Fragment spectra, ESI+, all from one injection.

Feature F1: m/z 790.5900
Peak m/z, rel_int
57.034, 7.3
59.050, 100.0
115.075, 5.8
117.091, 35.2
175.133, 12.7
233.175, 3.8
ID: [M+NH4]+ of C39H80O14, probably CC(O)COC(C)COC(C)COC(C)COC(C)COC(C)COC(C)COC(C)COC(C)COC(C)COC(C)COC(C)COC(C)CO. Class: Organooxygen compounds. RT = 5.2 min.
Annotated peaks: 57.034 C3H5O+; 59.050 C3H7O+; 115.075 C6H11O2+; 117.091 C6H13O2+; 175.133 C9H19O3+
Candidates for C39H80O14 [M+NH4]+, with the chance of each: CC(O)COC(C)COC(C)COC(C)COC(C)COC(C)COC(C)COC(C)COC(C)COC(C)COC(C)COC(C)COC(C)CO 0.77; something else 0.23

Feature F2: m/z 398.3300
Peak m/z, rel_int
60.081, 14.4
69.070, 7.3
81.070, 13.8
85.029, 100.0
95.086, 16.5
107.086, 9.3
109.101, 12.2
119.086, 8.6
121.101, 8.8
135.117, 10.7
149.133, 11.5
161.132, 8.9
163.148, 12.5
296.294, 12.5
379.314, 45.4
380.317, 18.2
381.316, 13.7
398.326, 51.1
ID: Fragments with one fitting formula: 163.148 C12H19+, 161.132 C12H17+, 149.133 C11H17+, 135.117 C10H15+, 121.101 C9H13+, 119.086 C9H11+, 109.101 C8H13+, 107.086 C8H11+, 95.086 C7H11+, 85.029 C4H5O2+, 81.070 C6H9+, 69.070 C5H9+, 60.081 C3H10N+. Commonly read as 85.029 (the acylcarnitine marker), though other structures fit. RT = 5.2 min

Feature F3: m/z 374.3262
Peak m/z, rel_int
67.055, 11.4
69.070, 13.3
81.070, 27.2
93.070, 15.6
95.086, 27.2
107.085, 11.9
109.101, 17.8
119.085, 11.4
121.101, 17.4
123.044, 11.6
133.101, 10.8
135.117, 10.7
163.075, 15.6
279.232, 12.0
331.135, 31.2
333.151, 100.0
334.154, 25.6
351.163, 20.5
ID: Fragments with one fitting formula: 135.117 C10H15+, 133.101 C10H13+, 121.101 C9H13+, 119.085 C9H11+, 109.101 C8H13+, 107.085 C8H11+, 95.086 C7H11+, 93.070 C7H9+, 81.070 C6H9+, 69.070 C5H9+, 67.055 C5H7+. RT = 5.2 min

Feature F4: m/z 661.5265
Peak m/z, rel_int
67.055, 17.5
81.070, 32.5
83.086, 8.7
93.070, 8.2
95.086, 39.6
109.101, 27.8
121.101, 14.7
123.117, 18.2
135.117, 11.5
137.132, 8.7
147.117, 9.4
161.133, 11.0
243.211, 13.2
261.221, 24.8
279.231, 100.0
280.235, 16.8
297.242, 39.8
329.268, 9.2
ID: Fragments with one fitting formula: 161.133 C12H17+, 147.117 C11H15+, 137.132 C10H17+, 135.117 C10H15+, 123.117 C9H15+, 121.101 C9H13+, 109.101 C8H13+, 95.086 C7H11+, 93.070 C7H9+, 83.086 C6H11+, 81.070 C6H9+, 67.055 C5H7+. Formula candidates: C37H73O9+ (score 0.39, explains 95%); C36H74N2O6P+ (score 0.14, explains 95%). RT = 5.2 min

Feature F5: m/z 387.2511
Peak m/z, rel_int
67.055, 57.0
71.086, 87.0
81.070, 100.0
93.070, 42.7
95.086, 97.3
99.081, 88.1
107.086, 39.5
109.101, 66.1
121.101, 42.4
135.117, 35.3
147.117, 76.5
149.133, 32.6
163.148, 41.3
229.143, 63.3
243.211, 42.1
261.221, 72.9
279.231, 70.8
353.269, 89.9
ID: Best ion formula, uncertain: C24H35O4+. RT = 5.2 min.
Annotated peaks: 67.055 C5H7+; 71.086 C5H11+; 81.070 C6H9+; 93.070 C7H9+; 95.086 C7H11+; 99.081 C6H11O+; 107.086 C8H11+; 109.101 C8H13+; 121.101 C9H13+; 135.117 C10H15+; 147.117 C11H15+; 149.133 C11H17+; 163.148 C12H19+; 229.143 C12H21O4+; 243.211 C18H27+; 261.221 C18H29O+; 279.231 C18H31O2+

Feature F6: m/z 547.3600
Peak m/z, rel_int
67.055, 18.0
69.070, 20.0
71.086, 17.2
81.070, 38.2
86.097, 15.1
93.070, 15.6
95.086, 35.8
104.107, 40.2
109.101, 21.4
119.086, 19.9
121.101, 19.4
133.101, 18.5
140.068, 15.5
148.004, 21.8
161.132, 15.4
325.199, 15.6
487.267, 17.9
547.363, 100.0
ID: Fragments with one fitting formula: 161.132 C12H17+, 133.101 C10H13+, 121.101 C9H13+, 119.086 C9H11+, 109.101 C8H13+, 104.107 C5H14NO+, 95.086 C7H11+, 93.070 C7H9+, 86.097 C5H12N+, 81.070 C6H9+, 71.086 C5H11+, 69.070 C5H9+, 67.055 C5H7+. Commonly read as 104.107 (choline), though other structures fit. RT = 5.2 min

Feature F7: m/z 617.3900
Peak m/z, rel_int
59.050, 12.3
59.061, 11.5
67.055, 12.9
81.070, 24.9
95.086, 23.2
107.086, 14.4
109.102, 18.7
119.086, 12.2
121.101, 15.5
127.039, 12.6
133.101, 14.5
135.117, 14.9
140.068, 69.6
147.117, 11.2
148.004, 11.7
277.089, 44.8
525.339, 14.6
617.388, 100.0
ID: Best ion formula, uncertain: C30H58NaO11+. This ion alone may not settle the call. RT = 5.2 min.
Annotated peaks: 59.050 C3H7O+; 67.055 C5H7+; 81.070 C6H9+; 95.086 C7H11+; 107.086 C8H11+; 109.102 C8H13+; 119.086 C9H11+; 121.101 C9H13+; 127.039 C6H7O3+; 133.101 C10H13+; 135.117 C10H15+; 147.117 C11H15+; 277.089 C9H18NaO8+; 617.388 C30H58NaO11+ (precursor)

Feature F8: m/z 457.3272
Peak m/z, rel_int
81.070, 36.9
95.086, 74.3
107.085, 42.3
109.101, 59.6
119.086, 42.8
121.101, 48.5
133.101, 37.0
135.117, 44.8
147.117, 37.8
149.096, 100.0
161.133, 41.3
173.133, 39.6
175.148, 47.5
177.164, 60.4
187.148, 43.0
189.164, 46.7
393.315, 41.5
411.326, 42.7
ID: Best ion formula, uncertain: C29H45O4+. This scan alone may not settle the call. RT = 5.2 min.
Annotated peaks: 81.070 C6H9+; 95.086 C7H11+; 107.085 C8H11+; 109.101 C8H13+; 119.086 C9H11+; 121.101 C9H13+; 133.101 C10H13+; 135.117 C10H15+; 147.117 C11H15+; 149.096 C10H13O+; 161.133 C12H17+; 173.133 C13H17+; 175.148 C13H19+; 177.164 C13H21+; 187.148 C14H19+; 189.164 C14H21+; 393.315 C28H41O+ (CH2O2 + H2O lost); 411.326 C28H43O2+ (CH2O2 lost)

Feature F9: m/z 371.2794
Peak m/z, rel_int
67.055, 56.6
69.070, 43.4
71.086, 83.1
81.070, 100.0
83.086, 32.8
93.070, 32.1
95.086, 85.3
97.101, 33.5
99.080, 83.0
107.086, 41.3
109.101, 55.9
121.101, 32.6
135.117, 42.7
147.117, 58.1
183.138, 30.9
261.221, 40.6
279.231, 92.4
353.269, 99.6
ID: Likely formula C21H38O5 ([M+H]+, ion C21H39O5+). RT = 5.2 min.
Annotated peaks: 67.055 C5H7+; 69.070 C5H9+; 71.086 C5H11+; 81.070 C6H9+; 83.086 C6H11+; 93.070 C7H9+; 95.086 C7H11+; 97.101 C7H13+; 99.080 C6H11O+; 107.086 C8H11+; 109.101 C8H13+; 121.101 C9H13+; 135.117 C10H15+; 147.117 C11H15+; 183.138 C11H19O2+; 261.221 C18H29O+; 279.231 C18H31O2+ (C3H8O3 lost); 353.269 C21H37O4+ (H2O lost)

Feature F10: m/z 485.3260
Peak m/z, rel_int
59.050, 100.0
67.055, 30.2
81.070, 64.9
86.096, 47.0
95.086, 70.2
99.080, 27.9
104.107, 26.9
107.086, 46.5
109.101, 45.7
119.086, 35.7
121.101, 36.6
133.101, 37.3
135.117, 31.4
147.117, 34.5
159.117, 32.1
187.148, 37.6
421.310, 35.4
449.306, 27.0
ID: Mass differences fit 2 H2O to 449.306, CH2O2 + H2O to 421.310. Fragments with one fitting formula: 159.117 C12H15+, 147.117 C11H15+, 135.117 C10H15+, 133.101 C10H13+, 121.101 C9H13+, 119.086 C9H11+, 109.101 C8H13+, 107.086 C8H11+, 104.107 C5H14NO+, 95.086 C7H11+, 86.096 C5H12N+, 81.070 C6H9+, 67.055 C5H7+, 59.050 C3H7O+. Commonly read as 104.107 (choline), 86.096 (leucine or isoleucine immonium), though other structures fit. RT = 5.2 min

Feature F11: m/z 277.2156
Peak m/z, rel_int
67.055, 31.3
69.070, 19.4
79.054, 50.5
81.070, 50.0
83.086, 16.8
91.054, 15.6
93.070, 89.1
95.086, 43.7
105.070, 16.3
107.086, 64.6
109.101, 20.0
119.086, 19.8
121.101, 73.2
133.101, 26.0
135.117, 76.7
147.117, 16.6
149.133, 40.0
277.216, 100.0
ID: Best ion formula, uncertain: C16H30NaO2+. This ion alone may not settle the call. RT = 5.2 min.
Annotated peaks: 67.055 C5H7+; 69.070 C5H9+; 79.054 C6H7+; 81.070 C6H9+; 83.086 C6H11+; 91.054 C7H7+; 93.070 C7H9+; 95.086 C7H11+; 105.070 C8H9+; 107.086 C8H11+; 109.101 C8H13+; 119.086 C9H11+; 121.101 C9H13+; 133.101 C10H13+; 135.117 C10H15+; 147.117 C11H15+; 149.133 C11H17+; 277.216 C16H30NaO2+ (precursor)

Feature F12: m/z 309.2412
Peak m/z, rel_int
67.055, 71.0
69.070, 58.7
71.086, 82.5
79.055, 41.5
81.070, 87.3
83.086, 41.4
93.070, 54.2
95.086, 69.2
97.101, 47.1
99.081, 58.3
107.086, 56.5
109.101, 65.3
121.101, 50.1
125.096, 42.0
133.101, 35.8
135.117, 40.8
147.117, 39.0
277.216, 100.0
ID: A weak lead: FA 18:3;O methyl ester, C19H32O3, [M+H]+. RT = 5.3 min.
Annotated peaks: 67.055 C5H7+; 69.070 C5H9+; 71.086 C5H11+; 79.055 C6H7+; 81.070 C6H9+; 83.086 C6H11+; 93.070 C7H9+; 95.086 C7H11+; 97.101 C7H13+; 99.081 C6H11O+; 107.086 C8H11+; 109.101 C8H13+; 121.101 C9H13+; 125.096 C8H13O+; 133.101 C10H13+; 135.117 C10H15+; 147.117 C11H15+; 277.216 C18H29O2+ (CH4O lost)

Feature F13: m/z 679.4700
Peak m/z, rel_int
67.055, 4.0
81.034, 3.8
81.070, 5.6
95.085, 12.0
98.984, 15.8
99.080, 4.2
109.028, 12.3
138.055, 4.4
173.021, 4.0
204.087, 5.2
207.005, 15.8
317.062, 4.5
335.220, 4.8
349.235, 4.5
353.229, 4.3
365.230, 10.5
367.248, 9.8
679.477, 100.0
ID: Fragments with one fitting formula: 95.085 C7H11+, 81.070 C6H9+, 67.055 C5H7+. RT = 5.3 min

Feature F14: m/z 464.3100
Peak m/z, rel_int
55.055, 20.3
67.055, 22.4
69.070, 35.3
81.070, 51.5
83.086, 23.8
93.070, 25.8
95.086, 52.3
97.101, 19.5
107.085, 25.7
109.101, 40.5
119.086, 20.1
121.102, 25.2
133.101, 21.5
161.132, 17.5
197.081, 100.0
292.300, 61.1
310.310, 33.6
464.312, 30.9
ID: Likely formula C23H46NO6P ([M+H]+, ion C23H47NO6P+). This scan alone may not settle the call. RT = 5.3 min.
Annotated peaks: 55.055 C4H7+; 67.055 C5H7+; 69.070 C5H9+; 81.070 C6H9+; 83.086 C6H11+; 93.070 C7H9+; 95.086 C7H11+; 97.101 C7H13+; 107.085 C8H11+; 109.101 C8H13+; 119.086 C9H11+; 121.102 C9H13+; 133.101 C10H13+; 161.132 C12H17+; 292.300 C20H38N+; 310.310 C20H40NO+; 464.312 C23H47NO6P+ (precursor)

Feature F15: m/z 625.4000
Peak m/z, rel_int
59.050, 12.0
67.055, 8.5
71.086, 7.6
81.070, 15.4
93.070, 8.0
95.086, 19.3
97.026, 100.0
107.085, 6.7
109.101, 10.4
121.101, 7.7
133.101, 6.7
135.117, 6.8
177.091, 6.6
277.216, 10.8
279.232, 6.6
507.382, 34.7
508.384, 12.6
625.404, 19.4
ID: Fragments with one fitting formula: 135.117 C10H15+, 133.101 C10H13+, 121.101 C9H13+, 109.101 C8H13+, 107.085 C8H11+, 95.086 C7H11+, 93.070 C7H9+, 81.070 C6H9+, 71.086 C5H11+, 67.055 C5H7+, 59.050 C3H7O+. RT = 5.3 min

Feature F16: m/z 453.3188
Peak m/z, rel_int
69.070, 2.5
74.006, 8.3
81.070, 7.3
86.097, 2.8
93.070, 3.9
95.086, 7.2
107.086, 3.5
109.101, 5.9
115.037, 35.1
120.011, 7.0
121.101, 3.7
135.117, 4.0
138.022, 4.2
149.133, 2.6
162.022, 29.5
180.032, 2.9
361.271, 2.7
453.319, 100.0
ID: Best ion formula, uncertain: C24H46NaO6+. RT = 5.3 min.
Annotated peaks: 69.070 C5H9+; 81.070 C6H9+; 93.070 C7H9+; 95.086 C7H11+; 107.086 C8H11+; 109.101 C8H13+; 115.037 C3H8NaO3+; 121.101 C9H13+; 135.117 C10H15+; 149.133 C11H17+; 453.319 C24H46NaO6+ (precursor)

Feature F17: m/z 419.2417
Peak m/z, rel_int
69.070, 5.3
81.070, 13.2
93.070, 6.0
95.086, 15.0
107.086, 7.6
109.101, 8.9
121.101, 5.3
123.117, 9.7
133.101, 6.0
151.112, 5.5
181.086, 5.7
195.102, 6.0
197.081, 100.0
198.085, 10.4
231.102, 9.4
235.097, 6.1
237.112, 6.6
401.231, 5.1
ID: Likely formula C24H34O6 ([M+H]+, ion C24H35O6+). Class: Prenol lipids. RT = 5.3 min.
Annotated peaks: 69.070 C5H9+; 81.070 C6H9+; 93.070 C7H9+; 95.086 C7H11+; 107.086 C8H11+; 109.101 C8H13+; 121.101 C9H13+; 123.117 C9H15+; 133.101 C10H13+; 151.112 C10H15O+; 181.086 C10H13O3+; 195.102 C11H15O3+; 197.081 C10H13O4+; 231.102 C14H15O3+; 235.097 C13H15O4+; 237.112 C13H17O4+; 401.231 C24H33O5+ (H2O lost)
Candidates for C24H34O6 [M+H]+, with the chance of each: COC1=C(OC)C(=O)C(CC=C(C)CCC=C(C)CCCC(C)C(=O)O)=C(C)C1=O (in silico) 0.11; something else 0.89

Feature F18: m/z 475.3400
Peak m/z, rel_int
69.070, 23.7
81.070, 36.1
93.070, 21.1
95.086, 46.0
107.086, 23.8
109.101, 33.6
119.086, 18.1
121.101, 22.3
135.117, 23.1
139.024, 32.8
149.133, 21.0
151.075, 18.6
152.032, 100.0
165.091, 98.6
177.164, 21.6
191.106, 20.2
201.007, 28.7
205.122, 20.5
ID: Best ion formula, uncertain: C29H47O5+. RT = 5.3 min.
Annotated peaks: 69.070 C5H9+; 81.070 C6H9+; 93.070 C7H9+; 95.086 C7H11+; 107.086 C8H11+; 109.101 C8H13+; 119.086 C9H11+; 121.101 C9H13+; 135.117 C10H15+; 149.133 C11H17+; 151.075 C9H11O2+; 165.091 C10H13O2+; 177.164 C13H21+; 191.106 C12H15O2+; 205.122 C13H17O2+

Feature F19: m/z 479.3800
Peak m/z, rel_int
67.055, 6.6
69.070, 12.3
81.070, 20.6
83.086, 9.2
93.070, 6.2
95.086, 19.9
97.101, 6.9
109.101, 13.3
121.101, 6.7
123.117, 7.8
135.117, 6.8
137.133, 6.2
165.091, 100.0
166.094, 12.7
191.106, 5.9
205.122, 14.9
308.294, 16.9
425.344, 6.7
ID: Fragments with one fitting formula: 137.133 C10H17+, 135.117 C10H15+, 123.117 C9H15+, 121.101 C9H13+, 109.101 C8H13+, 97.101 C7H13+, 95.086 C7H11+, 93.070 C7H9+, 83.086 C6H11+, 81.070 C6H9+, 69.070 C5H9+, 67.055 C5H7+. RT = 5.3 min

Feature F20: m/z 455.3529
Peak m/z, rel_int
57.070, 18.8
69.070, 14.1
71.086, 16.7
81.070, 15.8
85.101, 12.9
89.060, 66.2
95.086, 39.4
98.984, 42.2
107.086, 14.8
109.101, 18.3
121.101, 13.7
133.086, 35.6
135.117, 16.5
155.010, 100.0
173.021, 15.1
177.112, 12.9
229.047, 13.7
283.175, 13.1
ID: The ion is C30H47O3+. Class: Prenol lipids. RT = 5.4 min.
Annotated peaks: 57.070 C4H9+; 69.070 C5H9+; 71.086 C5H11+; 81.070 C6H9+; 85.101 C6H13+; 95.086 C7H11+; 107.086 C8H11+; 109.101 C8H13+; 121.101 C9H13+; 135.117 C10H15+

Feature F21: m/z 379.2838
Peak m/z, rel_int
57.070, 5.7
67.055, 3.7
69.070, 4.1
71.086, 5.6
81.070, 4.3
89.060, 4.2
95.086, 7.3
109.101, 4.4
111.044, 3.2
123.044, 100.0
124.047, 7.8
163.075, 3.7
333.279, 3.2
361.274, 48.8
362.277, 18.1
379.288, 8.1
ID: The ion is C23H39O4+. This scan alone may not settle the call. RT = 5.4 min.
Annotated peaks: 57.070 C4H9+; 69.070 C5H9+; 71.086 C5H11+; 81.070 C6H9+; 95.086 C7H11+; 109.101 C8H13+; 123.044 C7H7O2+; 361.274 C23H37O3+ (H2O lost); 379.288 C23H39O4+ (precursor)

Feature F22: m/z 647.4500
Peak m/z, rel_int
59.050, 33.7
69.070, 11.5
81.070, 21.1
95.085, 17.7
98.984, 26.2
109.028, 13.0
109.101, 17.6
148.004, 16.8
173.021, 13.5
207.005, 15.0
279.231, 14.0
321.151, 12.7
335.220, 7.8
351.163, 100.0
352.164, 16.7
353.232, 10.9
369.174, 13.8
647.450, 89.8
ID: Best ion formula, uncertain: C36H64NaO8+. This scan alone may not settle the call. RT = 5.4 min.
Annotated peaks: 59.050 C3H7O+; 69.070 C5H9+; 81.070 C6H9+; 95.085 C7H11+; 109.028 C6H5O2+; 109.101 C8H13+; 173.021 C8H6NaO3+; 647.450 C36H64NaO8+ (precursor)

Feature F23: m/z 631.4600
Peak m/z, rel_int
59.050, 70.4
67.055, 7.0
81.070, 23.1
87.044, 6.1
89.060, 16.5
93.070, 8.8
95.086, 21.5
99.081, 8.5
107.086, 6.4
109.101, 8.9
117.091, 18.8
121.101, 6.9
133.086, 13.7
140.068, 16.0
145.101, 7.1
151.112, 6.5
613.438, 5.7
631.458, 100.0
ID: Fragments with one fitting formula: 145.101 C11H13+, 121.101 C9H13+, 109.101 C8H13+, 107.086 C8H11+, 95.086 C7H11+, 93.070 C7H9+, 89.060 C4H9O2+, 87.044 C4H7O2+, 81.070 C6H9+, 67.055 C5H7+, 59.050 C3H7O+. Commonly read as 89.060 (polyethylene glycol unit), though other structures fit. RT = 5.4 min

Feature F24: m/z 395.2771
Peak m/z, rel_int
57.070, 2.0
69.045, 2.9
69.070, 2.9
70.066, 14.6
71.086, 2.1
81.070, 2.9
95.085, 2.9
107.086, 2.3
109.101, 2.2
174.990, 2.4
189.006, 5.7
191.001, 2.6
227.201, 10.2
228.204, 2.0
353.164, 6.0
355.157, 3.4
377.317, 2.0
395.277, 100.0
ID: Fragments with one fitting formula: 109.101 C8H13+, 107.086 C8H11+, 95.085 C7H11+, 81.070 C6H9+, 71.086 C5H11+, 70.066 C4H8N+, 69.070 C5H9+, 69.045 C3H5N2+, 57.070 C4H9+. Commonly read as 70.066 (proline immonium), though other structures fit. RT = 5.4 min

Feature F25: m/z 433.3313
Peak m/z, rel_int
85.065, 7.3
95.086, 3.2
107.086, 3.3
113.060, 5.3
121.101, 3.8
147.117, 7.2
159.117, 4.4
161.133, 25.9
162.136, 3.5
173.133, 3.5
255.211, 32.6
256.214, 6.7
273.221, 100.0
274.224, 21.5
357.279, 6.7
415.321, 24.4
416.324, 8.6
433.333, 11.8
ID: [M+H]+ of C27H44O4; a weak lead is Barbourgenin, CC1C2C(CC3C4CCC5CC(O)CCC5(C)C4CCC32C)OC12CCC(CO)CO2 or something close to it. RT = 5.4 min.
Annotated peaks: 85.065 C5H9O+; 113.060 C6H9O2+; 147.117 C11H15+; 159.117 C12H15+; 161.133 C12H17+; 255.211 C19H27+; 273.221 C19H29O+; 357.279 C24H37O2+ (C3H8O2 lost); 415.321 C27H43O3+ (H2O lost); 433.333 C27H45O4+ (precursor)

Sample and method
Source: Mus musculus
Acquired on: Q Exactive
Preparation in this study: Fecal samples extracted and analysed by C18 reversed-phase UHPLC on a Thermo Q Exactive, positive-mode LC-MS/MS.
Time: day 4 of sleep disruption
Material: feces
Method: C18 RP UHPLC, Q Exactive, positive mode
Latitude and longitude as deposited: 42.06 N, 87.67 W
Treatment: control (no sleep disruption)
Medium: regular chow diet
Strain: C57BL/6N
Data set: ONR MouseStudy
